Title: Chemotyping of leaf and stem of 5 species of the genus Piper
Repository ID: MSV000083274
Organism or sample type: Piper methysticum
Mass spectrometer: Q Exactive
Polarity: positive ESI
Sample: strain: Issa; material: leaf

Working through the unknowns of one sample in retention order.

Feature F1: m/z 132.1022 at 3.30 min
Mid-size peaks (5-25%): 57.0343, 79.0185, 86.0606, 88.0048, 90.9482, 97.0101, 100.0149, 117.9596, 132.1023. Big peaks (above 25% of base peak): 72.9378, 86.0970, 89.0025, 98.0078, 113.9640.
Ion C6H14NO2+, likely [M+H]+ of C6H13NO2; structure open. Some main peaks are unassigned, so the spectrum may be mixed.

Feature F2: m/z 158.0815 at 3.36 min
Small peaks (below 5%): 72.0815, 78.9978, 98.0605. Mid-size peaks (5-25%): 95.0863, 97.0082, 106.9924, 111.9688, 129.9791, 140.0707 [C7H10NO2+ (H2O lost)], 158.0812 [C7H12NO3+ (precursor)]. Big peaks (above 25% of base peak): 70.0659 [C4H8N+ pyrrolinium (proline/pyrrolidine immonium)], 112.0761 [C6H10NO+ (CH2O2 lost)], 116.0710 [C5H10NO2+ (C2H2O lost)], 125.0028.
[M+H]+ of C7H11NO3, probably N-acetylproline, CC(=O)N1CCCC1C(=O)O. Likely class: Carboxylic acids and derivatives. Confidence 0.78.
Chance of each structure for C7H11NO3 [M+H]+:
  N-acetylproline, CC(=O)N1CCCC1C(=O)O, p=0.78
  2-acetamidopent-4-enoic acid, C=CCC(NC(C)=O)C(=O)O, p=0.03
  none of these, p=0.19

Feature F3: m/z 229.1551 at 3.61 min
Small peaks (below 5%): 169.0645. Mid-size peaks (5-25%): 56.9656, 70.0658 [C4H8N+], 84.9605, 115.9644, 116.0023, 131.0493, 143.9969, 187.9866, 229.1547 [C11H21N2O3+ (precursor)]. Big peaks (above 25% of base peak): 86.0970 [C5H12N+], 97.9919, 116.0710 [C5H10NO2+], 201.0912.
[M+H]+ of C11H20N2O3; a weak lead is H-Ile-Pro-OH, CCC(C)C(N)C(=O)N1CCCC1C(=O)O or something close to it. Likely class: Carboxylic acids and derivatives. Confidence 0.56.
Chance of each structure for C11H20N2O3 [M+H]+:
  H-Ile-Pro-OH, CCC(C)C(N)C(=O)N1CCCC1C(=O)O, p=0.23
  Leucylproline, CC(C)CC(N)C(=O)N1CCCC1C(=O)O, p=0.06
  none of these, p=0.71

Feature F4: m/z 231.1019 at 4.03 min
Mid-size peaks (5-25%): 128.9510, 129.0701 [C10H9+], 146.9614, 158.9614, 171.0806 [C12H11O+ (C2H4O2 lost)], 199.0756 [C13H11O2+ (CH4O lost)], 213.0913 [C14H13O2+ (H2O lost)], 231.1022 [C14H15O3+ (precursor)]. Big peaks (above 25% of base peak): 72.0815, 115.0546 [C9H7+], 153.0700 [C12H9+ (C2H6O3 lost)], 155.0856 [C12H11+ (C2H4O3 lost)], 181.0650 [C13H9O+ (CH6O2 lost)], 185.0963 [C13H13O+ (CH2O2 lost)].
[M+H]+ of C14H14O3; best candidate, uncertain: Kawain, COC1=CC(=O)OC(C=Cc2ccccc2)C1. Likely class: Kavalactones. Confidence 0.54.
Chance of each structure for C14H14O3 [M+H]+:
  Kawain, COC1=CC(=O)OC(C=Cc2ccccc2)C1, p=0.54
  3-(methoxymethylidene)-5-[(E)-2-phenylethenyl]oxolan-2-one, COC=C1CC(C=Cc2ccccc2)OC1=O, p=0.07
  none of these, p=0.39

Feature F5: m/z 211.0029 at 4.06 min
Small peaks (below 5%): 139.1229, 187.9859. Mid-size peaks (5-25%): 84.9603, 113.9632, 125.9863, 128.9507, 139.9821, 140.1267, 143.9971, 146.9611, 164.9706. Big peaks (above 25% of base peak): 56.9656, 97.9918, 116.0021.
Reads as calcium adduct ion (CaC6H7N2O4+). Confidence 0.51.

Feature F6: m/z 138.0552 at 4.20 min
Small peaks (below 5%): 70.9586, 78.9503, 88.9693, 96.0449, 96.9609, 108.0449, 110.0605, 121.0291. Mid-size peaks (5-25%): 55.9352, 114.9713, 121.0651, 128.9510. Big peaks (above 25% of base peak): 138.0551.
Ion formula C7H8NO2+; adduct and structure open. A better scan would help confirm this.

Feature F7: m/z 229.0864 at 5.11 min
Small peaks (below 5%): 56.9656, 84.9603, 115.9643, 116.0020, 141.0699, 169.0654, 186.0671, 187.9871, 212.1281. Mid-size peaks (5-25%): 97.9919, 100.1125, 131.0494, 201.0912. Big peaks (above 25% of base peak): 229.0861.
[M+H]+ of C14H12O3, probably Desmethoxyyangonin, COc1cc(C=Cc2ccccc2)oc(=O)c1.

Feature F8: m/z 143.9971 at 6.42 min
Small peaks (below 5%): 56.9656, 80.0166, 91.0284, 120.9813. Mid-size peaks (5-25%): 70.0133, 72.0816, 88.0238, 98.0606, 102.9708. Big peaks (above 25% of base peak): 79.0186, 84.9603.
Reads as calcium adduct ion (CaC3H6NO3+). Confidence 0.58.

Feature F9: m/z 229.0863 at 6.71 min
Small peaks (below 5%): 56.9655, 116.0022, 141.0698 [C11H9+ (C3H4O3 lost)], 163.9403, 169.0652 [C12H9O+ (C2H4O2 lost)], 179.0495, 183.0795, 186.0674 [C12H10O2+•], 187.9872, 211.0755 [C14H11O2+ (H2O lost)]. Mid-size peaks (5-25%): 97.9919, 131.0495 [C9H7O+ (C5H6O2 lost)], 201.0912 [C13H13O2+ (CO lost)]. Big peaks (above 25% of base peak): 229.0860 [C14H13O3+ (precursor)].
[M+H]+ of C14H12O3, probably Desmethoxyyangonin, COc1cc(C=Cc2ccccc2)oc(=O)c1. Likely class: Kavalactones. Confidence 0.72.
Chance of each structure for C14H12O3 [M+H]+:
  Desmethoxyyangonin, COc1cc(C=Cc2ccccc2)oc(=O)c1, p=0.72
  2-methoxy-6-[(E)-2-phenylethenyl]pyran-4-one, COc1cc(=O)cc(C=Cc2ccccc2)o1, p=0.04
  none of these, p=0.24

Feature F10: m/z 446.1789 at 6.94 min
Small peaks (below 5%): 293.1137, 300.1094 [C14H14N5O3+], 317.1343. Mid-size peaks (5-25%): 299.1257 [C14H15N6O2+ (piece *C(=O)c1ccc(NCC2CNc3nc(N)[nH]c(=O)c3N2)cc1)]. Big peaks (above 25% of base peak): 257.1034 [C13H13N4O2+], 282.0987 [C14H12N5O2+], 446.1786 [C19H24N7O6+ (precursor)].
[M+H]+ of C19H23N7O6, probably Tetrahydrofolic acid, Nc1nc2c(c(=O)[nH]1)NC(CNc1ccc(C(=O)NC(CCC(=O)O)C(=O)O)cc1)CN2. Likely class: Carboxylic acids and derivatives. Confidence 0.74.
Chance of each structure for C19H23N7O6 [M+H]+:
  Tetrahydrofolic acid, Nc1nc2c(c(=O)[nH]1)NC(CNc1ccc(C(=O)NC(CCC(=O)O)C(=O)O)cc1)CN2, p=0.74
  none of these, p=0.26

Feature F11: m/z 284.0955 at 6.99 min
Small peaks (below 5%): 60.0452 [C2H6NO+]. Mid-size peaks (5-25%): 76.0223 [C2H6NS+], 77.0062 [C2H5OS+], 86.0606 [C4H8NO+], 94.0327 [C2H8NOS+], 118.0325 [C4H8NOS+], 149.0600 [C9H9O2+]. Big peaks (above 25% of base peak): 107.0496 [C7H7O+], 136.0429 [C4H10NO2S+].
Ion C13H18NO4S+, likely [M+H]+ of C13H17NO4S; structure open. Confidence 0.84.

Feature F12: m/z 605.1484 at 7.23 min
Small peaks (below 5%): 365.0838 [C15H18NaO9+], 383.0960 [C15H20NaO10+], 451.0841 [C18H20NaO12+], 485.1046, 497.1023, 515.1135, 537.3291. Mid-size peaks (5-25%): 353.0852 [C14H18NaO9+], 407.0952 [C17H20NaO10+], 425.1062 [C17H22NaO11+], 443.1149, 569.1282, 587.1392 [C26H28NaO14+ (H2O lost)]. Big peaks (above 25% of base peak): 605.1481 [C26H30NaO15+ (precursor)].
Ion formula C26H30NaO15+; adduct and structure open. Confidence 0.97.

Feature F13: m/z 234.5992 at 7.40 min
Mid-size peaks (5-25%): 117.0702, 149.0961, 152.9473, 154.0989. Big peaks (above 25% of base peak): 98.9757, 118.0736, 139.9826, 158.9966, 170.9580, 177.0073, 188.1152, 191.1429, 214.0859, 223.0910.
No annotation.

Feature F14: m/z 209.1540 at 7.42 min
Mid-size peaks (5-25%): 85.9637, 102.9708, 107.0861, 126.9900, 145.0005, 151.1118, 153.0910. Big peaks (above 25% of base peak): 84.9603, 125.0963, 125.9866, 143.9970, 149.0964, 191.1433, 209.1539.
Best ion formula, uncertain: C13H21O2+. Possibly formed in the source. Some main peaks are unassigned, so the spectrum may be mixed.

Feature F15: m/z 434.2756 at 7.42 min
Small peaks (below 5%): 107.0494 [C7H7O+], 109.1017, 151.1118, 153.0911, 163.1484, 371.2067. Mid-size peaks (5-25%): 125.0964 [C8H13O+], 149.0961 [C10H13O+], 191.1432 [C13H19O+], 255.1012, 272.1280, 389.2180 [C19H33O8+ (C2H7N lost)]. Big peaks (above 25% of base peak): 209.1537 [C13H21O2+], 227.1642 [C13H23O3+].
Ion C21H40NO8+, likely [M+NH4]+ of C21H36O8; structure open. Confidence 0.81.

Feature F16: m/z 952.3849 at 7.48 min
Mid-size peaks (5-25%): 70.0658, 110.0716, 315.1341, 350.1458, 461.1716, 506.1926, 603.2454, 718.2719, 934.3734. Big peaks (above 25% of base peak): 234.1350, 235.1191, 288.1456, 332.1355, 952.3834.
Neutral losses: H2O to 934.3734. Fragments with one fitting formula: 110.0716 C5H8N3+.

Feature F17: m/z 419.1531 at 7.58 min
Mid-size peaks (5-25%): 171.0993 [C7H16NaO3+], 333.1523 [C13H26NaO8+ (C3H2O3 lost)]. Big peaks (above 25% of base peak): 375.1629 [C15H28NaO9+ (CO2 lost)], 419.1527 [C16H28NaO11+ (precursor)].
Ion C16H28NaO11+, likely [M+Na]+ of C16H28O11; structure open. Confidence 0.85.

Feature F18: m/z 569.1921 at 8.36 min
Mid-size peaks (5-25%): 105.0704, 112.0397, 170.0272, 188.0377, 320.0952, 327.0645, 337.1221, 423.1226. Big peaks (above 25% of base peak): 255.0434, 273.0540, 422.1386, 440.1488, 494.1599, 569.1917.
Neutral losses: C2H5NO2 to 494.1599, C5H7NO3 to 440.1488. Fragments with one fitting formula: 112.0397 C5H6NO2+, 105.0704 C8H9+.

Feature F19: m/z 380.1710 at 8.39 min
Small peaks (below 5%): 85.0290, 250.1293. Mid-size peaks (5-25%): 88.0763 [C4H10NO+], 131.0493 [C9H7O+], 380.1704 [C19H26NO7+ (precursor)]. Big peaks (above 25% of base peak): 218.1178 [C13H16NO2+].
Ion C19H26NO7+, likely [M+H]+ of C19H25NO7; structure open. Confidence 0.83.
Chance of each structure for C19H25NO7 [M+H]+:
  O=C(C=Cc1ccccc1)N1CCC(OC2OC(CO)C(O)C(O)C2O)C1 (in silico), p=0.20
  none of these, p=0.80

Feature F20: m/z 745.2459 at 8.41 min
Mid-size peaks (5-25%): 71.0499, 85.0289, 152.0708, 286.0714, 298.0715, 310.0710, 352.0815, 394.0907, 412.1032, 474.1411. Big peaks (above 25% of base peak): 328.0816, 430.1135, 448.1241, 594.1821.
Formula candidates: C35H41N2O16+ (score 0.39, explains 97%). Fragments with one fitting formula: 152.0708 C8H10NO2+, 85.0289 C4H5O2+.

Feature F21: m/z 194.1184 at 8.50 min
Mid-size peaks (5-25%): 59.0499 [C3H7O+], 108.9616, 111.9687, 130.0170, 135.0440 [C8H7O2+ (C3H9N lost)], 141.9700, 142.9783, 152.9488, 170.9587, 170.9735, 177.0909 [C11H13O2+ (NH3 lost)]. Big peaks (above 25% of base peak): 62.0608 [C2H8NO+], 105.0703 [C8H9+ (C3H7NO2 lost)], 194.1172 [C11H16NO2+ (precursor)].
Best ion formula, uncertain: C11H16NO2+. The call may need more than this one scan. Confidence 0.54.
Chance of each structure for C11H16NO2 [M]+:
  (4-carboxyphenyl)methyl-trimethylazanium, C[N+](C)(C)Cc1ccc(C(=O)O)cc1, p=0.22
  none of these, p=0.78

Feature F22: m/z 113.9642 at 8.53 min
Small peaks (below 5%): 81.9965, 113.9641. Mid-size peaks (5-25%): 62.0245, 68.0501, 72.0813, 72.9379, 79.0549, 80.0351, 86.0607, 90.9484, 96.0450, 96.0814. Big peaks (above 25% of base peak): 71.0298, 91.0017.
No annotation.

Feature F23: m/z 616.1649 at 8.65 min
Small peaks (below 5%): 71.0500 [C4H7O+], 160.8418, 307.0444 [C14H11O8+], 320.0534 [C16H11NNaO5+], 380.0760 [C20H14NO7+], 434.0883, 496.7711, 537.2508, 537.3204. Mid-size peaks (5-25%): 350.0650 [C17H13NNaO6+], 452.0947 [C21H19NNaO9+], 470.1054 [C21H21NNaO10+], 496.1223 [C23H23NNaO10+]. Big peaks (above 25% of base peak): 616.1645 [C27H31NNaO14+ (precursor)].
Ion C27H31NNaO14+, likely [M+Na]+ of C27H31NO14; structure open. Another ion of the same compound would help confirm this. Confidence 0.90.

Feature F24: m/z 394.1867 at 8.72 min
Small peaks (below 5%): 84.0814 [C5H10N+], 85.0291, 264.1443. Mid-size peaks (5-25%): 102.0919 [C5H12NO+], 394.1862 [C20H28NO7+ (precursor)]. Big peaks (above 25% of base peak): 131.0494 [C9H7O+], 232.1334 [C14H18NO2+].
Ion C20H28NO7+, likely [M+H]+ of C20H27NO7; structure open. Confidence 0.81.

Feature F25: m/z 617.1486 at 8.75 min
Small peaks (below 5%): 71.0498 [C4H7O+], 85.0289 [C4H5O2+], 297.7468, 321.0352, 375.0448, 381.0583 [C18H14NaO8+], 420.7839, 497.1059 [C23H22NaO11+], 599.1378. Mid-size peaks (5-25%): 351.0474 [C17H12NaO7+], 435.0685 [C21H16NaO9+], 471.0900 [C21H20NaO11+]. Big peaks (above 25% of base peak): 453.0793 [C21H18NaO10+], 617.1489 [C27H30NaO15+ (precursor)].
[M+Na]+ of C27H30O15; probably 2''-O-rhamnosylisoorietin, CC1OC(OC2C(c3c(O)cc4oc(-c5ccc(O)c(O)c5)cc(=O)c4c3O)OC(CO)C(O)C2O)C(O)C(O)C1O or a near isomer. Confidence 0.88.
Chance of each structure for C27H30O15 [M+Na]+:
  2''-O-rhamnosylisoorietin, CC1OC(OC2C(c3c(O)cc4oc(-c5ccc(O)c(O)c5)cc(=O)c4c3O)OC(CO)C(O)C2O)C(O)C(O)C1O, p=0.26
  Orientin 2''-O-rhamnoside, CC1OC(OC2C(c3c(O)cc(O)c4c(=O)cc(-c5ccc(O)c(O)c5)oc34)OC(CO)C(O)C2O)C(O)C(O)C1O, p=0.06
  CC1OC(OC2C(c3c(O)cc(O)c4c(=O)c(O)c(-c5ccc(O)cc5)oc34)OC(CO)C(O)C2O)C(O)C(O)C1O, p=0.03
  none of these, p=0.65

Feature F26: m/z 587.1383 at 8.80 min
Small peaks (below 5%): 133.9581, 377.0623, 407.0725, 509.1054 [C24H22NaO11+ (C2H6O3 lost)], 527.1176 [C24H24NaO12+ (C2H4O2 lost)], 537.1908. Mid-size peaks (5-25%): 449.0854 [C22H18NaO9+], 467.0962 [C22H20NaO10+], 479.0956 [C23H20NaO10+], 497.1039, 533.1059, 551.1144. Big peaks (above 25% of base peak): 569.1269 [C26H26NaO13+ (H2O lost)], 587.1376 [C26H28NaO14+ (precursor)].
[M+Na]+ of C26H28O14; best candidate, uncertain: Schaftoside, O=c1cc(-c2ccc(O)cc2)oc2c(C3OCC(O)C(O)C3O)c(O)c(C3OC(CO)C(O)C(O)C3O)c(O)c12. Likely class: Flavonoids. Confidence 0.61.
Chance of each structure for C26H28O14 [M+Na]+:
  Schaftoside, O=c1cc(-c2ccc(O)cc2)oc2c(C3OCC(O)C(O)C3O)c(O)c(C3OC(CO)C(O)C(O)C3O)c(O)c12, p=0.61
  Isoschaftoside, O=c1cc(-c2ccc(O)cc2)oc2c(C3OC(CO)C(O)C(O)C3O)c(O)c(C3OCC(O)C(O)C3O)c(O)c12, p=0.11
  COc1ccc(-c2cc(=O)c3c(O)c(C4OCC(O)C(O)C4O)c(O)c(C4OCC(O)C(O)C4O)c3o2)cc1O, p=0.03
  none of these, p=0.25

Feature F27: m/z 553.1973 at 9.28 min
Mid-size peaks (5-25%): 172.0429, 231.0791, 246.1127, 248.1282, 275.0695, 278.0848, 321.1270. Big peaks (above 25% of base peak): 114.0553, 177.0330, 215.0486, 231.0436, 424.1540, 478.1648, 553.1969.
Formula candidates: C24H33N4O9S+ (score 0.23, explains 100%). Neutral losses: C2H5NO2 to 478.1648, C5H7NO3 to 424.1540. Fragments with one fitting formula: 114.0553 C5H8NO2+.

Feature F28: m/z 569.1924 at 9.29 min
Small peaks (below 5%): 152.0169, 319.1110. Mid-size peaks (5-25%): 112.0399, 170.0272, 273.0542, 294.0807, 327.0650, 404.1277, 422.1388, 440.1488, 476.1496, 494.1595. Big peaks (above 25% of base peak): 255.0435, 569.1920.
Neutral losses: C2H5NO2 to 494.1595. Fragments with one fitting formula: 112.0399 C5H6NO2+.

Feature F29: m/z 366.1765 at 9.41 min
Mid-size peaks (5-25%): 69.0342 [C4H5O+], 87.0083 [C3H3O3+], 97.0289 [C5H5O2+], 99.0445 [C5H7O2+], 109.0289 [C6H5O2+], 159.0289 [C6H7O5+], 249.0606 [C9H13O8+], 331.1393 [C15H23O8+ (H2O + NH3 lost)], 366.1762 [C15H28NO9+ (precursor)]. Big peaks (above 25% of base peak): 85.0290 [C4H5O2+], 105.0187 [C3H5O4+], 127.0392 [C6H7O3+], 145.0497 [C6H9O4+], 231.0500.
[M+NH4]+ of C15H24O9; a weak lead is CCC=CCCOC1OC(COC(=O)CC(=O)O)C(O)C(O)C1O or something close to it. Confidence 0.51.
Chance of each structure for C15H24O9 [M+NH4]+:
  CCC=CCCOC1OC(COC(=O)CC(=O)O)C(O)C(O)C1O, p=0.34
  none of these, p=0.66
